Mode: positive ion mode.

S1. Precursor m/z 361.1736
1) 70.0659 (5) <C4H8N+>
2) 70.9007 (4)
3) 72.0813 (5) <C4H10N+>
4) 74.9669 (4)
5) 86.0970 (15) <C5H12N+>
6) 146.1174 (6) <C7H16NO2+>
7) 148.0732 (7) <C7H11NNaO+>
8) 204.0630 (36) <C9H11NNaO3+ (C8H15NO2 lost)>
9) 205.0663 (5)
10) 255.1111 (12) <C13H16N2NaO2+ (C4H10O3 lost)>
11) 273.1235 (16) <C15H17N2O3+ (C2H9NaO2 lost)>
12) 301.1188 (10)
13) 333.1395 (7)
14) 361.1730 (100) <C17H26N2NaO5+ precursor>
Call: Best ion formula, uncertain: C17H26N2NaO5+. This scan alone may not settle the call. Confidence 0.72. It comes off at 200 s.

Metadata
Sample origin: Rattus norvegicus
Mass spectrometer: Q Exactive
Treatment: control diet
Method: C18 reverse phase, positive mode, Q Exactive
Time: time point 3
Strain: Sprague Dawley
Material: feces
Sleep: sleep deprivation
Extract: methanol-water methanol-water (1:1)
Latitude and longitude as deposited: 42.06 N, 87.67 W
Data set: ONR Primary - Stool and Plasma
